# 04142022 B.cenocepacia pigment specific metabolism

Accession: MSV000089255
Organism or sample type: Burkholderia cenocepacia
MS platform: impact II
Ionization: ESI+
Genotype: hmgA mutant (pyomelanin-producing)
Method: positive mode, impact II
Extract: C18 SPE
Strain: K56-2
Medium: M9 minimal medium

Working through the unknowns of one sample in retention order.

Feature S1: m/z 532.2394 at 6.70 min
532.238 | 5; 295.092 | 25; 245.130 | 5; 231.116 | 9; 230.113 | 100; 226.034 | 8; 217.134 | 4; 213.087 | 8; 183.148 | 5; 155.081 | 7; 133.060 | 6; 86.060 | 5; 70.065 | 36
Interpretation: By mass alone: 86.060 C4H8NO+, 70.065 C4H8N+. Often a marker: 70.065 (proline immonium); isomers are possible.

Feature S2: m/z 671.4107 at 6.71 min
671.410 | 57 = precursor; 474.279 | 26; 473.275 | 100; 377.226 | 7; 376.223 | 32 = C20H30N3O4+; 360.190 | 10; 342.182 | 7; 279.170 | 23 = C15H23N2O3+; 245.128 | 37 = C14H17N2O2+; 217.133 | 35 = C13H17N2O+; 199.144 | 6 = C10H19N2O2+; 195.112 | 12 = C10H15N2O2+; 171.149 | 10 = C9H19N2O+; 167.118 | 6 = C9H15N2O+; 126.055 | 13 = C6H8NO2+; 120.081 | 26 = C8H10N+; 98.060 | 7 = C5H8NO+; 70.065 | 24 = C4H8N+
Interpretation: [M+H]+ of C35H54N6O7; a weak lead is CC(C)CC(NC(=O)C(Cc1ccccc1)NC(=O)C1CCCN1C(=O)C1CCCN1C(=O)C(NC(=O)C(N)C(C)C)C(C)C)C(=O)O or something close to it. Likely class: Polypeptides.
Structure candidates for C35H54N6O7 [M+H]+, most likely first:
- 0.57 CC(C)CC(NC(=O)C(Cc1ccccc1)NC(=O)C1CCCN1C(=O)C1CCCN1C(=O)C(NC(=O)C(N)C(C)C)C(C)C)C(=O)O
- 0.05 CCC(C)C(NC(=O)C(Cc1ccccc1)NC(=O)C1CCCN1C(=O)C1CCCN1C(=O)C(NC(=O)C(N)C(C)C)C(C)C)C(=O)O (in silico)
- 0.38 none of these

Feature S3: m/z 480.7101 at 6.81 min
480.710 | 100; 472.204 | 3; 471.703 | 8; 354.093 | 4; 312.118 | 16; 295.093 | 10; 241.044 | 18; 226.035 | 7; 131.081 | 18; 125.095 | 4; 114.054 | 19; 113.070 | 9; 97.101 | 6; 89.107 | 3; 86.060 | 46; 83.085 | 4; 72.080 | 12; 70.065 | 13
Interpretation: By mass alone: 97.101 C7H13+, 89.107 C4H13N2+, 86.060 C4H8NO+, 83.085 C6H11+, 72.080 C4H10N+, 70.065 C4H8N+. Often a marker: 70.065 (proline immonium); isomers are possible.

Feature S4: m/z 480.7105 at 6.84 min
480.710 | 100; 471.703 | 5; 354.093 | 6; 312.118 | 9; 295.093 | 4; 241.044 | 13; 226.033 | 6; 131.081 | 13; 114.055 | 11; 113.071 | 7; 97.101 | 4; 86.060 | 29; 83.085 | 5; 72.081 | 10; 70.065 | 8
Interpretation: By mass alone: 114.055 C5H8NO2+, 113.071 C5H9N2O+, 97.101 C7H13+, 86.060 C4H8NO+, 83.085 C6H11+, 72.081 C4H10N+, 70.065 C4H8N+. Often a marker: 70.065 (proline immonium); isomers are possible.

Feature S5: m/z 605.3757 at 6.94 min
304.194 | 15; 303.191 | 100 = C14H27N2O5+; 178.089 | 3; 177.087 | 33 = C6H13N2O4+; 160.078 | 2; 159.076 | 26 = C6H11N2O3+; 131.081 | 28; 127.112 | 5 = C8H15O+; 114.055 | 20 = C5H8NO2+; 86.060 | 2; 68.049 | 3
Interpretation: Best ion formula, uncertain: C28H53N4O10+.

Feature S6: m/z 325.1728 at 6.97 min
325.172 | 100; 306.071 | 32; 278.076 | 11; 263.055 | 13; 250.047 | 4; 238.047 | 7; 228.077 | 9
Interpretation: Composition C14H26N2NaO5+; not identified further. Another ion of the same compound would help confirm this.

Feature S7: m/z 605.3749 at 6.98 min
304.193 | 15; 303.190 | 100 = C14H27N2O5+; 178.089 | 2; 177.086 | 31 = C6H13N2O4+; 159.076 | 27 = C6H11N2O3+; 131.081 | 25; 127.111 | 4 = C8H15O+; 114.054 | 19 = C5H8NO2+; 86.060 | 2; 68.049 | 3
Interpretation: Best ion formula, uncertain: C28H53N4O10+. Likely class: Carboxylic acids and derivatives.

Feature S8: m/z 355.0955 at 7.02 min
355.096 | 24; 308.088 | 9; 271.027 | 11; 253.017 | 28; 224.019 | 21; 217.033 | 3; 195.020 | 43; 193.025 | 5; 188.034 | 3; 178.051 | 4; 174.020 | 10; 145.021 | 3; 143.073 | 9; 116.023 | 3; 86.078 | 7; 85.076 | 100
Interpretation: Tentative formulas, best first: C15H19N2O6S+, score 0.55. If right, neutral C15H18N2O6S, [M+H]+. Under C15H19N2O6S+: fragments: 271.027 C11H11O6S+, 253.017 C11H9O5S+, 224.019 C9H6NO6+, 193.025 C8H5N2O4+, 178.051 C9H8NO3+, 85.076 C4H9N2+.

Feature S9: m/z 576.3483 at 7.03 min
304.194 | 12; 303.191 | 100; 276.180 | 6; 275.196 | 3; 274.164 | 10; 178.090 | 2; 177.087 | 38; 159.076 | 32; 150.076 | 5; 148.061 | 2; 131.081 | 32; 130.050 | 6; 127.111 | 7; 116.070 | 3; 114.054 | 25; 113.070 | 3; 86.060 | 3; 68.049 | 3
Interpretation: By mass alone: 130.050 C5H8NO3+.

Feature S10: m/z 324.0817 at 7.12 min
324.083 | 100 = precursor; 322.086 | 5; 307.074 | 6; 306.072 | 78 = C14H13FN3O2S+ (loss of H2O); 304.077 | 6 = C14H14N3O3S+ (loss of HF); 291.050 | 7; 278.077 | 21 = C13H13FN3OS+ (loss of CH2O2); 263.054 | 29; 257.082 | 5; 256.075 | 9 = C10H14N3O3S+ (loss of C4HF); 250.047 | 7; 238.047 | 16; 237.038 | 5 = C12H10FO2S+ (loss of C2H5N3O); 228.078 | 20; 227.072 | 6; 202.062 | 6; 188.047 | 9; 69.033 | 5 = C4H5O+
Interpretation: Best ion formula, uncertain: C14H15FN3O3S+.

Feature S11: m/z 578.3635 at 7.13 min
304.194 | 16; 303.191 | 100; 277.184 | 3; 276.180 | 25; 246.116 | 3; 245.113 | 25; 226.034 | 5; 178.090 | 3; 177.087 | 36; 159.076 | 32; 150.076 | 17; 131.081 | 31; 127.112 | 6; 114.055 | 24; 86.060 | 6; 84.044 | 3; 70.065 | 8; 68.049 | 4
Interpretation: By mass alone: 114.055 C5H8NO2+, 86.060 C4H8NO+, 70.065 C4H8N+.

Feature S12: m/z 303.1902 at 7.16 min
303.190 | 28 = precursor; 274.017 | 15; 223.011 | 6; 178.089 | 6; 177.087 | 92 = C6H13N2O4+; 160.079 | 6; 159.076 | 64 = C6H11N2O3+; 144.065 | 9 = C6H10NO3+; 132.084 | 6; 131.081 | 80; 127.111 | 14 = C8H15O+; 116.070 | 15 = C5H10NO2+; 115.057 | 5; 114.055 | 100 = C5H8NO2+; 113.071 | 11 = C5H9N2O+; 86.060 | 45 = C4H8NO+; 70.065 | 12 = C4H8N+; 68.049 | 15 = C4H6N+
Interpretation: Ion C14H27N2O5+, likely [M+H]+ of C14H26N2O5; structure open. Likely class: Carboxylic acids and derivatives.

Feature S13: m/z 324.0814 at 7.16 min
324.082 | 100 = precursor; 322.085 | 6; 307.077 | 6; 306.072 | 72 = C14H13FN3O2S+ (loss of H2O); 304.075 | 5 = C14H14N3O3S+ (loss of HF); 291.049 | 5; 278.077 | 18 = C13H13FN3OS+ (loss of CH2O2); 263.053 | 32; 257.080 | 6; 256.072 | 8 = C13H10N3O3+ (loss of CH5FS); 250.045 | 7; 238.046 | 17; 229.086 | 5; 228.076 | 19; 227.069 | 5; 210.103 | 5; 202.061 | 5; 188.047 | 9
Interpretation: Best ion formula, uncertain: C14H15FN3O3S+.

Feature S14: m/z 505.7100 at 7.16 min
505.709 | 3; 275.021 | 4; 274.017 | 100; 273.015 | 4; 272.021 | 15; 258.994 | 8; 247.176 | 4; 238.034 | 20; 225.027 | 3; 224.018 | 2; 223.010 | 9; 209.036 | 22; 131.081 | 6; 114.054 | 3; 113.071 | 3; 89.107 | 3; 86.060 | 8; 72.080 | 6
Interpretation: By mass alone: 86.060 C4H8NO+, 72.080 C4H10N+.

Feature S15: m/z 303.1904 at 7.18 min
303.191 | 22 = precursor; 274.017 | 30; 258.994 | 7; 223.011 | 12; 209.036 | 9; 178.090 | 8; 177.087 | 84 = C6H13N2O4+; 159.076 | 67 = C6H11N2O3+; 144.065 | 12 = C6H10NO3+; 131.081 | 78; 127.111 | 13 = C8H15O+; 116.070 | 12 = C5H10NO2+; 114.055 | 100 = C5H8NO2+; 113.071 | 12 = C5H9N2O+; 98.060 | 5 = C5H8NO+; 86.060 | 44 = C4H8NO+; 70.065 | 12 = C4H8N+; 68.049 | 15 = C4H6N+
Interpretation: Ion C14H27N2O5+, likely [M+H]+ of C14H26N2O5; structure open. Likely class: Carboxylic acids and derivatives.
